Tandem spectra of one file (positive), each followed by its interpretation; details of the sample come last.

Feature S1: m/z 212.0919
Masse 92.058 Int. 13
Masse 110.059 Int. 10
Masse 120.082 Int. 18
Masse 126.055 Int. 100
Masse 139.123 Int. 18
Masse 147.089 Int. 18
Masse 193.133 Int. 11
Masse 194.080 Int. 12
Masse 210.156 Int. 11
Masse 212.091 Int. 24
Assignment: Best ion formula, uncertain: C10H14NO4+. Confidence 0.81. RT 106 s.
Fragment ions: 110.059 = C6H8NO+ | 126.055 = C6H8NO2+ | 194.080 = C10H12NO3+ | 212.091 = C10H14NO4+ (precursor)

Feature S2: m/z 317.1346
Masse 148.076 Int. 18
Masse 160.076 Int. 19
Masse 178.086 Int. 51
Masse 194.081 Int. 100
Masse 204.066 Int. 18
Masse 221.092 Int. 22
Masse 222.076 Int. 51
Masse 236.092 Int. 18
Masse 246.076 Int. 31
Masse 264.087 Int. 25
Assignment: Best ion formula, uncertain: C13H21N2O7+. Confidence 0.61. RT 83 s.
Fragment ions: 148.076 = C9H10NO+ | 160.076 = C10H10NO+ | 178.086 = C10H12NO2+ | 194.081 = C10H12NO3+ | 204.066 = C11H10NO3+ | 221.092 = C11H13N2O3+ | 222.076 = C11H12NO4+ | 236.092 = C12H14NO4+ | 246.076 = C13H12NO4+ | 264.087 = C13H14NO5+

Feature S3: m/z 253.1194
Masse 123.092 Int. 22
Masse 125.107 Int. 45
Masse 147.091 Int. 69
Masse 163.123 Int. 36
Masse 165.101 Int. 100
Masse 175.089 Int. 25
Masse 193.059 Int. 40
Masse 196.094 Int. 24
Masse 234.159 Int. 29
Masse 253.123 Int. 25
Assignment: Best ion formula, uncertain: C12H17N2O4+. Confidence 0.59. RT 101 s.
Fragment ions: 123.092 = C7H11N2+ | 125.107 = C7H13N2+ | 163.123 = C10H15N2+ | 165.101 = C9H13N2O+ | 193.059 = C9H9N2O3+
Candidates for C12H16N2O4 [M+H]+, with the chance of each: 3-ethyl-2,5-pyrazinedipropanoic acid, CCc1nc(CCC(=O)O)cnc1CCC(=O)O 18% | CC(=O)OCc1nc(C)c(C(C)C(=O)O)nc1C 7% | none of these 75%

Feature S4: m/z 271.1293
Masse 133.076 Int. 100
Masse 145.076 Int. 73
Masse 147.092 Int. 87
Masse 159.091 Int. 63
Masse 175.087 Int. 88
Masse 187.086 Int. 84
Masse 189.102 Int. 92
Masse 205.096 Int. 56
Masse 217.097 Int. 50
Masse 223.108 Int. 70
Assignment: Tentatively OCC(O)C=Cc1cnc(CC(O)C(O)CO)cn1 or a related isomer (C12H18N2O5, [M+H]+). Confidence 0.50. RT 100 s.
Fragment ions: 133.076 = C8H9N2+ | 145.076 = C9H9N2+ | 159.091 = C10H11N2+ | 175.087 = C10H11N2O+ | 187.086 = C11H11N2O+ | 189.102 = C11H13N2O+ | 205.096 = C11H13N2O2+ | 217.097 = C12H13N2O2+ | 223.108 = C11H15N2O3+
Candidates, with the chance of each: OCC(O)C=Cc1cnc(CC(O)C(O)CO)cn1 as [M+H]+ 25% | 4-[6-(2,3,4-trihydroxybutyl)pyrazin-2-yl]butane-1,2,3-triol, OCC(O)C(O)Cc1cncc(CC(O)C(O)CO)n1 as [M+H-H2O]+ 6% | none of these 69%

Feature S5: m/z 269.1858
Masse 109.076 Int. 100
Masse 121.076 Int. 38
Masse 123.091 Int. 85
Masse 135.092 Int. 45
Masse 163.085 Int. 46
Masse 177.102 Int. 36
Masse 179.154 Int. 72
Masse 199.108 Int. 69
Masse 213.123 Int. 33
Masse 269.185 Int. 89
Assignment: Ranked ion formulas (unconfirmed): C14H25N2O3+ (score 0.49, explains 82%). Precursor loses C4H8 to 213.123. Low-mass fragments fit 109.076 C6H9N2+. RT 118 s.

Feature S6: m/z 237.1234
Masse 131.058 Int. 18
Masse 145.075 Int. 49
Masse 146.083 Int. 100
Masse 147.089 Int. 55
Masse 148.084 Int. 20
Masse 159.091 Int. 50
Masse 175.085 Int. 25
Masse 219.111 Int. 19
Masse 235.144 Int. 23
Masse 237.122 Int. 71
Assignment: Likely formula C12H16N2O3 ([M+H]+, ion C12H17N2O3+). Confidence 0.72. RT 103 s.
Fragment ions: 145.075 = C9H9N2+ | 146.083 = C9H10N2+• | 159.091 = C10H11N2+ | 219.111 = C12H15N2O2+ | 237.122 = C12H17N2O3+ (precursor)

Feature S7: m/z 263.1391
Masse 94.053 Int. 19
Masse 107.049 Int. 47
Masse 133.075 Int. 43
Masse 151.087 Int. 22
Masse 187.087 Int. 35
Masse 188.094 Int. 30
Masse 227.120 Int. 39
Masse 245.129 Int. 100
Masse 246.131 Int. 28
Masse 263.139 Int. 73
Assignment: Best ion formula, uncertain: C14H19N2O3+. This scan alone may not settle the call. Confidence 0.80. RT 117 s.
Fragment ions: 94.053 = C5H6N2+• | 107.049 = C7H7O+ | 133.075 = C8H9N2+ | 151.087 = C8H11N2O+ | 187.087 = C11H11N2O+ | 188.094 = C11H12N2O+• | 245.129 = C14H17N2O2+ | 263.139 = C14H19N2O3+ (precursor)

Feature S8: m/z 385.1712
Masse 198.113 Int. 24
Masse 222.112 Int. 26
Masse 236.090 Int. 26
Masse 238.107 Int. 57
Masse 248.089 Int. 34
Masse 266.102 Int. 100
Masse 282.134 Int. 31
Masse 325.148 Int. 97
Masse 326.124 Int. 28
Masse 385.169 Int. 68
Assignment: Precursor loses C2H4O2 to 325.148. RT 90 s.

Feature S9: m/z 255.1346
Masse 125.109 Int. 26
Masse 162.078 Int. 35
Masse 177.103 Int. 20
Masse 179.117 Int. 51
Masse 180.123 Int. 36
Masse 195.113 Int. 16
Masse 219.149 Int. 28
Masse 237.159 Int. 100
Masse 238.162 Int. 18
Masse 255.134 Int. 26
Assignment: Best ion formula, uncertain: C12H19N2O4+. This ion alone may not settle the call. RT 94 s.

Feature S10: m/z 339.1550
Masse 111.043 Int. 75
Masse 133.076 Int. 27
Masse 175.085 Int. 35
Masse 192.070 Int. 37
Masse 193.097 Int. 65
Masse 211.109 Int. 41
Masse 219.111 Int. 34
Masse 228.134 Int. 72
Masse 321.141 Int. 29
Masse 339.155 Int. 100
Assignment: Likely formula C16H22N2O6 ([M+H]+, ion C16H23N2O6+). This scan alone may not settle the call. Confidence 0.84. RT 97 s.
Fragment ions: 111.043 = C6H7O2+ | 133.076 = C8H9N2+ | 193.097 = C10H13N2O2+ | 211.109 = C10H15N2O3+ | 219.111 = C12H15N2O2+ | 339.155 = C16H23N2O6+ (precursor)

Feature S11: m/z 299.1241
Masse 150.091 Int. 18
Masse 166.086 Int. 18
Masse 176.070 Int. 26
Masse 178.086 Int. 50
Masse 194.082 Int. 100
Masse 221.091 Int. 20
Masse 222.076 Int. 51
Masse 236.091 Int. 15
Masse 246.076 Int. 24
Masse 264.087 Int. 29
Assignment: Best ion formula, uncertain: C13H19N2O6+. Confidence 0.81. RT 83 s.
Fragment ions: 150.091 = C9H12NO+ | 166.086 = C9H12NO2+ | 176.070 = C10H10NO2+ | 178.086 = C10H12NO2+ | 194.082 = C10H12NO3+ | 221.091 = C11H13N2O3+ | 222.076 = C11H12NO4+ | 236.091 = C12H14NO4+ | 246.076 = C13H12NO4+ | 264.087 = C13H14NO5+

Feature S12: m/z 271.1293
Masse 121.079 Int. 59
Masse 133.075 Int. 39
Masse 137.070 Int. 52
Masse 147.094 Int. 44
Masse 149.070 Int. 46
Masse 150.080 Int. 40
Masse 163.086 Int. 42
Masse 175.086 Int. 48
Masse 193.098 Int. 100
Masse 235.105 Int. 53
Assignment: Likely formula C12H18N2O5 ([M+H]+, ion C12H19N2O5+). Confidence 0.73. RT 91 s.
Fragment ions: 133.075 = C8H9N2+ | 137.070 = C7H9N2O+ | 149.070 = C8H9N2O+ | 163.086 = C9H11N2O+ | 175.086 = C10H11N2O+ | 193.098 = C10H13N2O2+
Candidates for C12H18N2O5 [M+H]+, with the chance of each: 6-(phenylhydrazinylidene)hexane-1,2,3,4,5-pentol, OCC(O)C(O)C(O)C(O)C=NNc1ccccc1 19% | CCCc1c[nH]c(=O)c(C2CC(O)C(CO)O2)[n+]1[O-] 18% | none of these 63%

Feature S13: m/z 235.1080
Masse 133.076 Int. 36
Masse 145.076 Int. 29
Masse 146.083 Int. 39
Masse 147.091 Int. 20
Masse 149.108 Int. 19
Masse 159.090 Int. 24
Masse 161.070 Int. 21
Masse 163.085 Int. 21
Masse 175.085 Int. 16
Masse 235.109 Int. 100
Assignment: Ion formula C12H15N2O3+; adduct and structure open. This scan alone may not settle the call. Confidence 0.98. RT 90 s.
Fragment ions: 133.076 = C8H9N2+ | 145.076 = C9H9N2+ | 146.083 = C9H10N2+• | 149.108 = C9H13N2+ | 161.070 = C9H9N2O+ | 163.085 = C9H11N2O+ | 175.085 = C10H11N2O+ | 235.109 = C12H15N2O3+ (precursor)

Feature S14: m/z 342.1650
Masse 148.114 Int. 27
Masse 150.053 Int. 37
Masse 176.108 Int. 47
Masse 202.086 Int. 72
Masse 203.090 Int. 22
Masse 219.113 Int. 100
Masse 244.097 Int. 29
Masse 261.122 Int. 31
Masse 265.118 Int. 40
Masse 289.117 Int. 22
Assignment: Ranked ion formulas (unconfirmed): C15H24N3O6+ (score 0.11, explains 82%). RT 73 s.

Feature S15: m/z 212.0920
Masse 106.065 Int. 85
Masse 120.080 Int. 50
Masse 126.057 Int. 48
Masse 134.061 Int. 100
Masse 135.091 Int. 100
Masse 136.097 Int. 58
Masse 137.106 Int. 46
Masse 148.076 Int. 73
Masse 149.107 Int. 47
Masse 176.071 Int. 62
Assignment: Ion formula C10H14NO4+; adduct and structure open. RT 58 s.

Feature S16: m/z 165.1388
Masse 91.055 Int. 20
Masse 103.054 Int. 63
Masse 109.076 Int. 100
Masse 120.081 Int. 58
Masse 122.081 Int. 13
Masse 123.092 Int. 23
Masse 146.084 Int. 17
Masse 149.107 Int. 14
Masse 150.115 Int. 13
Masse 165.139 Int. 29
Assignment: Likely formula C10H16N2 ([M+H]+, ion C10H17N2+). Confidence 0.81. RT 67 s.
Fragment ions: 109.076 = C6H9N2+ | 120.081 = C8H10N+ | 123.092 = C7H11N2+ | 149.107 = C9H13N2+ | 150.115 = C9H14N2+• | 165.139 = C10H17N2+ (precursor)

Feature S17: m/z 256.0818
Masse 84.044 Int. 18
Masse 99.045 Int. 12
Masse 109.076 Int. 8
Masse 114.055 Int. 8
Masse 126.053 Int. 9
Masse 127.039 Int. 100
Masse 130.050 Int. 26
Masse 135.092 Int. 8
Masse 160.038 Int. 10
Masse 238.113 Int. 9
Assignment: Best ion formula, uncertain: C11H14NO6+. Confidence 0.87. RT 110 s.
Fragment ions: 84.044 = C4H6NO+ | 99.045 = C5H7O2+ | 114.055 = C5H8NO2+ | 127.039 = C6H7O3+ | 130.050 = C5H8NO3+

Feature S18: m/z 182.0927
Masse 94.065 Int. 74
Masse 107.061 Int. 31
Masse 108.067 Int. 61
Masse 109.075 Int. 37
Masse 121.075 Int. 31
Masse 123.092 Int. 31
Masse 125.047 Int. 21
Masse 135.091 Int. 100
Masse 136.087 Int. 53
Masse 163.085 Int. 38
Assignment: Likely formula C8H11N3O2 ([M+H]+, ion C8H12N3O2+). Confidence 0.78. RT 85 s.
Fragment ions: 94.065 = C6H8N+ | 107.061 = C6H7N2+ | 108.067 = C6H8N2+• | 109.075 = C6H9N2+ | 121.075 = C7H9N2+ | 123.092 = C7H11N2+ | 125.047 = C6H7NO2+• | 136.087 = C7H10N3+

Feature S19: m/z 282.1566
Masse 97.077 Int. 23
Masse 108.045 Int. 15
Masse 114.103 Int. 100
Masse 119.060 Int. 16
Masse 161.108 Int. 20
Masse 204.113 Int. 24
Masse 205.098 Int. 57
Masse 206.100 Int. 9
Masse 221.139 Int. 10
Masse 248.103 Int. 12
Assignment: Ranked ion formulas (unconfirmed): C12H20N5O3+ (score 0.87, explains 85%). If right, neutral C12H19N5O3, [M+H]+. If C12H20N5O3+: peaks explained: 205.098 C11H13N2O2+, 204.113 C11H14N3O+, 161.108 C10H13N2+, 119.060 C7H7N2+, 114.103 C5H12N3+, 108.045 C6H6NO+, 97.077 C5H9N2+. RT 111 s.

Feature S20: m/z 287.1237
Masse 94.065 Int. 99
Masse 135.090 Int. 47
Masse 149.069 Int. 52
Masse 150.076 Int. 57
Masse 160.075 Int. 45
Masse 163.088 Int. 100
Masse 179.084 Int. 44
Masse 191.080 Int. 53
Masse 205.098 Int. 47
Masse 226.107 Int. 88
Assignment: Best ion formula, uncertain: C12H19N2O6+. Confidence 0.57. RT 122 s.
Fragment ions: 94.065 = C6H8N+ | 150.076 = C5H12NO4+ | 160.075 = C10H10NO+ | 163.088 = C9H11N2O+ | 191.080 = C10H11N2O2+ | 205.098 = C11H13N2O2+ | 226.107 = C11H16NO4+

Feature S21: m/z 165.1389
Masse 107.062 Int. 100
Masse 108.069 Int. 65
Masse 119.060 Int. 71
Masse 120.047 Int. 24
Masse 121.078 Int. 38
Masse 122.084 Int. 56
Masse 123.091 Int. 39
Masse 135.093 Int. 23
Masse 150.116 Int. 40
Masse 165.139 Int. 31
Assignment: Likely formula C10H16N2 ([M+H]+, ion C10H17N2+). RT 111 s.

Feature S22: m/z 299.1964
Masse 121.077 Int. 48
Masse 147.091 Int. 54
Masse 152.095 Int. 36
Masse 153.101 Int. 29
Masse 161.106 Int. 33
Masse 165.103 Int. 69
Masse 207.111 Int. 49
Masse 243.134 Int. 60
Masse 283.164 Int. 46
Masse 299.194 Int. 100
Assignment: Best ion formula, uncertain: C15H27N2O4+. Confidence 0.56. RT 121 s.
Fragment ions: 121.077 = C7H9N2+ | 152.095 = C8H12N2O+• | 153.101 = C8H13N2O+ | 161.106 = C10H13N2+ | 165.103 = C9H13N2O+ | 243.134 = C11H19N2O4+ | 283.164 = C14H23N2O4+ | 299.194 = C15H27N2O4+ (precursor)

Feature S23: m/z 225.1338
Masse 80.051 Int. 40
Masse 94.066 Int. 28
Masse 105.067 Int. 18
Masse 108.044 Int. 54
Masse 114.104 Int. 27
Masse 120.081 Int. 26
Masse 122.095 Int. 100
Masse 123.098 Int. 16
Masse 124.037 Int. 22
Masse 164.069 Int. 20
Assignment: Best ion formula, uncertain: C10H17N4O2+. The call may need more than this one scan. Confidence 0.66. RT 129 s.
Fragment ions: 80.051 = C5H6N+ | 94.066 = C6H8N+ | 105.067 = C3H9N2O2+ | 108.044 = C6H6NO+ | 120.081 = C8H10N+ | 122.095 = C8H12N+ | 124.037 = C4H4N4O+• | 164.069 = C7H8N4O+•

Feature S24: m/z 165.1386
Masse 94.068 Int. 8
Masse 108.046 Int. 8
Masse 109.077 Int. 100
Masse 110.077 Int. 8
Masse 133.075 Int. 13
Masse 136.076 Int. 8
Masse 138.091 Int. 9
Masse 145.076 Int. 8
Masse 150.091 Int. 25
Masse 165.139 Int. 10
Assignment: Likely formula C10H16N2 ([M+H]+, ion C10H17N2+). Confidence 0.81. RT 93 s.
Fragment ions: 109.077 = C6H9N2+ | 165.139 = C10H17N2+ (precursor)

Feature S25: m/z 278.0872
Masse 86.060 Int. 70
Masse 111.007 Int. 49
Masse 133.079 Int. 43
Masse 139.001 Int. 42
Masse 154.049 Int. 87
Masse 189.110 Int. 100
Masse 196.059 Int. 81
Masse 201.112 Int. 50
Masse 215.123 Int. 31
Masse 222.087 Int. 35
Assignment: Low-mass fragments fit 86.060 C4H8NO+. RT 63 s.

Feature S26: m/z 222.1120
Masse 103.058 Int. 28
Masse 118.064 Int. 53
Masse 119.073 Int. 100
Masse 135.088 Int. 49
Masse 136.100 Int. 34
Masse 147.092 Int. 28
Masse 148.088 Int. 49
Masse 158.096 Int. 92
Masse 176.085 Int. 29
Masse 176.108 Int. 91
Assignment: Likely formula C12H15NO3 ([M+H]+, ion C12H16NO3+). RT 117 s.

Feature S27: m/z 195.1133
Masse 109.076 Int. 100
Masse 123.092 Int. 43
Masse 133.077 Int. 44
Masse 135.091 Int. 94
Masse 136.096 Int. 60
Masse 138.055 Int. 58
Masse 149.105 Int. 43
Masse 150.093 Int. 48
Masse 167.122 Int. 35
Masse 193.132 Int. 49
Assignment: Likely formula C10H14N2O2 ([M+H]+, ion C10H15N2O2+). RT 58 s.

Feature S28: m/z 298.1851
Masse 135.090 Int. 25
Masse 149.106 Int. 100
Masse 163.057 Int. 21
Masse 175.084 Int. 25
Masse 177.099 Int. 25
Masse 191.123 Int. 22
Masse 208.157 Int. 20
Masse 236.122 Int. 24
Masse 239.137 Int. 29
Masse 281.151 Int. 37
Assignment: Not annotated. RT 130 s.

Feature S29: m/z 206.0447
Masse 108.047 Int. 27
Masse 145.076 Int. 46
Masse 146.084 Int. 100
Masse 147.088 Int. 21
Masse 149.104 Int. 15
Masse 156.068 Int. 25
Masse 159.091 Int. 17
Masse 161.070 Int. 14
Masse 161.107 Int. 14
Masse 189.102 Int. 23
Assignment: Best ion formula, uncertain: C10H8NO4+. The call may need more than this one scan. Much of the strong signal is not assigned to this ion. RT 131 s.

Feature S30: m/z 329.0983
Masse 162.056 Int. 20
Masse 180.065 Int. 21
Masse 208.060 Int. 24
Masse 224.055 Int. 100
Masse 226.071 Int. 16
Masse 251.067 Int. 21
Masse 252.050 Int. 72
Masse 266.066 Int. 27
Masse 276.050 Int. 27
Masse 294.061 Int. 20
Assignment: Likely formula C13H16N2O8 ([M+H]+, ion C13H17N2O8+). Confidence 0.86. RT 56 s.
Fragment ions: 162.056 = C9H8NO2+ | 180.065 = C9H10NO3+ | 208.060 = C10H10NO4+ | 224.055 = C10H10NO5+ | 226.071 = C10H12NO5+ | 251.067 = C11H11N2O5+ | 252.050 = C11H10NO6+ | 266.066 = C12H12NO6+ | 276.050 = C13H10NO6+ | 294.061 = C13H12NO7+

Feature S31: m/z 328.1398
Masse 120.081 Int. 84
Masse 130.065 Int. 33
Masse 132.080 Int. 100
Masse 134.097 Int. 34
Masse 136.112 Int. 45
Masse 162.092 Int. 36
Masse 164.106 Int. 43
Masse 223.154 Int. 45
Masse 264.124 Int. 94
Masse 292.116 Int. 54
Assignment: Best ion formula, uncertain: C15H22NO7+. Likely class: Carboxylic acids and derivatives. Confidence 0.57. RT 88 s.
Fragment ions: 120.081 = C8H10N+ | 130.065 = C9H8N+ | 132.080 = C9H10N+ | 134.097 = C9H12N+ | 136.112 = C9H14N+ | 162.092 = C10H12NO+ | 164.106 = C10H14NO+ | 264.124 = C14H18NO4+ | 292.116 = C15H18NO5+

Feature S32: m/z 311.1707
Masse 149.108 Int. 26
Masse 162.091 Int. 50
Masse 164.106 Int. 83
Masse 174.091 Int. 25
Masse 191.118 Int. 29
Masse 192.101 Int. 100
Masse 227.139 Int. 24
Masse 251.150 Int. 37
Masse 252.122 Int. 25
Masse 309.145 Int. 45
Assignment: Ranked ion formulas (unconfirmed): C14H23N4O4+ (score 0.43, explains 74%). Precursor loses C2H4O2 to 251.150. RT 85 s.

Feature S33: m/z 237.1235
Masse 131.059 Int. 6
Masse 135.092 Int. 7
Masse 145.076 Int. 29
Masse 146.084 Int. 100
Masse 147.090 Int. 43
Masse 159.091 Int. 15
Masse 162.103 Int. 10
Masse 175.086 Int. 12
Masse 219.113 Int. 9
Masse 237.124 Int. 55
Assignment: Likely formula C12H16N2O3 ([M+H]+, ion C12H17N2O3+). Confidence 0.80. RT 101 s.
Fragment ions: 131.059 = C8H7N2+ | 145.076 = C9H9N2+ | 146.084 = C9H10N2+• | 159.091 = C10H11N2+ | 162.103 = C11H14O+• | 175.086 = C10H11N2O+ | 219.113 = C12H15N2O2+ | 237.124 = C12H17N2O3+ (precursor)

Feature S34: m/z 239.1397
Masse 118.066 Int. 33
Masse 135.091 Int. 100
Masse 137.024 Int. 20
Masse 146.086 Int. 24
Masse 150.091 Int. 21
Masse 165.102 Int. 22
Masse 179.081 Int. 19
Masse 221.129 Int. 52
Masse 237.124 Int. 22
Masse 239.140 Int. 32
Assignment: Likely formula C12H18N2O3 ([M+H]+, ion C12H19N2O3+). This scan alone may not settle the call. Confidence 0.76. RT 126 s.
Fragment ions: 118.066 = C8H8N+ | 137.024 = C7H5O3+ | 150.091 = C9H12NO+ | 165.102 = C9H13N2O+ | 179.081 = C9H11N2O2+ | 221.129 = C12H17N2O2+ | 239.140 = C12H19N2O3+ (precursor)
Candidates for C12H18N2O3 [M+H]+, with the chance of each: N-[3-[bis(2-hydroxyethyl)amino]phenyl]acetamide, CC(=O)Nc1cccc(N(CCO)CCO)c1 28% | none of these 72%

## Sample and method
Organism: Solanum tuberosum
Acquired on: maXis Impact
Method: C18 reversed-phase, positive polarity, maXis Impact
Flesh color: White
Material: potato tuber
Strain: Russet Burbank
Treatment: Chips
Project: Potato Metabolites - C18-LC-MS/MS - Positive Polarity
